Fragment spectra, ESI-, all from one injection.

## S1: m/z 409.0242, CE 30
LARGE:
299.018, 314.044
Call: Likely formula C17H14O10S ([M-H]-, ion C17H13O10S-). Class: Flavonoids. RT = 303 s.
Peak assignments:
314.044 = C16H10O7-•

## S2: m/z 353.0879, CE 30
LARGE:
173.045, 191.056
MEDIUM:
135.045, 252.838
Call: [M-H]- of C16H18O9, probably Chlorogenic Acid, O=C(C=Cc1ccc(O)c(O)c1)OC1CC(O)(C(=O)O)CC(O)C1O. Class: Organooxygen compounds. RT = 302 s.
Peak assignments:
191.056 = C7H11O6- quinate
173.045 = C7H9O5- from *C1CC(O)(C(=O)O)CC(O)C1O
135.045 = C8H7O2- from *C=Cc1ccc(O)c(O)c1
Structure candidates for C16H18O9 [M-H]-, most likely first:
Chlorogenic Acid, O=C(C=Cc1ccc(O)c(O)c1)OC1CC(O)(C(=O)O)CC(O)C1O (86%)
none of these (14%)

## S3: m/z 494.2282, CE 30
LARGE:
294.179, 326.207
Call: Best ion formula, uncertain: C25H31F3N3O4-. RT = 304 s

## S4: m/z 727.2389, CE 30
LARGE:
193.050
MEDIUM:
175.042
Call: Likely formula C40H40O13 ([M-H]-, ion C40H39O13-). This scan alone may not settle the call. RT = 301 s.
Peak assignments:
193.050 = C10H9O4-

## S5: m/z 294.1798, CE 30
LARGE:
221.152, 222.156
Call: Composition C17H25O4-; not identified further. The selected precursor is its M+1 isotope peak. RT = 297 s

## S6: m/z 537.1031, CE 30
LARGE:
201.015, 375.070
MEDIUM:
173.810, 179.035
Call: [M+Na-2H]- of C25H24O12, probably 3,4-di-O-caffeoylquinic acid, O=C(C=Cc1ccc(O)c(O)c1)OC1CC(O)(C(=O)O)CC(O)C1OC(=O)C=Cc1ccc(O)c(O)c1. Class: Organooxygen compounds. This ion alone may not settle the call. RT = 305 s.
Peak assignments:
375.070 = C16H16NaO9-
179.035 = C9H7O4- caffeate

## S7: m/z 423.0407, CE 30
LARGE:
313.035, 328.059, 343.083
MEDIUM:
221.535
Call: Likely formula C18H16O10S ([M-H]-, ion C18H15O10S-). Class: Flavonoids. RT = 303 s.
Peak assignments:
343.083 = C18H15O7- (loss of SO3)
328.059 = C17H12O7-•
313.035 = C16H9O7-
Structure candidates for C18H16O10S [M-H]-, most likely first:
Mikanin 3-O-sulfate, COc1ccc(-c2oc3cc(OC)c(OC)c(O)c3c(=O)c2OS(=O)(=O)O)cc1 (6%)
Quercetin 7,3',4'-trimethyl ether 3-sulfate, COc1cc(O)c2c(=O)c(OS(=O)(=O)O)c(-c3ccc(OC)c(OC)c3)oc2c1 (4%)
COc1ccc(-c2oc3cc(OS(=O)(=O)O)c(OC)c(O)c3c(=O)c2OC)cc1 (in silico) (4%)
none of these (86%)

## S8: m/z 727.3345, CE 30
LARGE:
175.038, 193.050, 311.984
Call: Best ion formula, uncertain: C39H51O13-. RT = 303 s.
Peak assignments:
193.050 = C10H9O4-

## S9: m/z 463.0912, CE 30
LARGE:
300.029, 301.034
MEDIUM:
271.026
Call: Composition C21H19O12-; not identified further. RT = 304 s

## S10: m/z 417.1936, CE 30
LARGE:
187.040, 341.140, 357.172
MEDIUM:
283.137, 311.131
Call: Composition C23H29O7-; not identified further. This scan alone may not settle the call. RT = 299 s.
Peak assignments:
357.172 = C21H25O5- (loss of C2H4O2)
341.140 = C20H21O5- (loss of C3H8O2)
187.040 = C11H7O3-

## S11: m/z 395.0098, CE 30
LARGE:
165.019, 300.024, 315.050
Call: Likely formula C16H12O10S ([M-H]-, ion C16H11O10S-). Class: Flavonoids. RT = 300 s.
Peak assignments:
315.050 = C16H11O7- (loss of SO3)
165.019 = C8H5O4-
Structure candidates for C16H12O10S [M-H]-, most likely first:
Rhamnetin 3-O-sulfate, COc1cc(O)c2c(=O)c(OS(=O)(=O)O)c(-c3ccc(O)c(O)c3)oc2c1 (7%)
COc1cc(O)c2c(=O)c(O)c(-c3ccc(O)c(OS(=O)(=O)O)c3)oc2c1 (in silico) (7%)
none of these (86%)

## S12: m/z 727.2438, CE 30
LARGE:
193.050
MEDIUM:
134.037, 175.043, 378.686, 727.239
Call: Likely formula C40H40O13 ([M-H]-, ion C40H39O13-). This scan alone may not settle the call. RT = 301 s.
Peak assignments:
727.239 = C40H39O13- precursor
193.050 = C10H9O4-
134.037 = C8H6O2-•

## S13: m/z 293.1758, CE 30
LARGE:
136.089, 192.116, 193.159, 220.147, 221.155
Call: Tentatively CC(C)(C)C1=CC(O)(CCC(=O)O)C=C(C(C)(C)C)C1=O (C17H26O4, [M-H]-). Class: Prenol lipids. RT = 301 s.
Peak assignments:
221.155 = C14H21O2- (loss of C3H4O2)
220.147 = C14H20O2-•
193.159 = C13H21O-
192.116 = C12H16O2-•
136.089 = C9H12O-•
Structure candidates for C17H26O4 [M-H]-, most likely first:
CC(C)(C)C1=CC(O)(CCC(=O)O)C=C(C(C)(C)C)C1=O (62%)
2-(3,5-ditert-butyl-4-hydroxyphenoxy)propanoic acid, CC(Oc1cc(C(C)(C)C)c(O)c(C(C)(C)C)c1)C(=O)O (7%)
none of these (31%)

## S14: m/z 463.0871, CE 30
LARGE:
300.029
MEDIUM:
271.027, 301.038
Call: Best ion formula, uncertain: C21H19O12-. This scan alone may not settle the call. RT = 306 s

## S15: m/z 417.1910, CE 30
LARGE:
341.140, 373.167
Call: Composition C23H29O7-; not identified further. This scan alone may not settle the call. RT = 297 s.
Peak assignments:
341.140 = C20H21O5- (loss of C3H8O2)

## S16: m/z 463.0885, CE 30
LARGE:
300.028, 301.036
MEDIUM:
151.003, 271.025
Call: Likely Hyperoside, O=c1c(OC2OC(CO)C(O)C(O)C2O)c(-c2ccc(O)c(O)c2)oc2cc(O)cc(O)c12 or a close isomer (C21H20O12, [M-H]-). Class: Flavonoids. RT = 295 s.
Peak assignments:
301.036 = C15H9O7-
300.028 = C15H8O7-•
Structure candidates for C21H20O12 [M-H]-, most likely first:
Hyperoside, O=c1c(OC2OC(CO)C(O)C(O)C2O)c(-c2ccc(O)c(O)c2)oc2cc(O)cc(O)c12 (28%)
Isoquercitroside, O=c1c(OC2OC(C(O)CO)C(O)C2O)c(-c2ccc(O)c(O)c2)oc2cc(O)cc(O)c12 (9%)
none of these (63%)

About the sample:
Source: Ipomoea batatas
Instrument: Shimadzu LCMS-9030
Study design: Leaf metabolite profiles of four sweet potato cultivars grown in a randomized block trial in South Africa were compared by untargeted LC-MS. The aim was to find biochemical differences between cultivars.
Sample: material: leaves; method: reversed-phase C18, negative mode, Shimadzu LCMS-9030 qTOF; extract: 80% methanol; strain: Atacama
Dataset: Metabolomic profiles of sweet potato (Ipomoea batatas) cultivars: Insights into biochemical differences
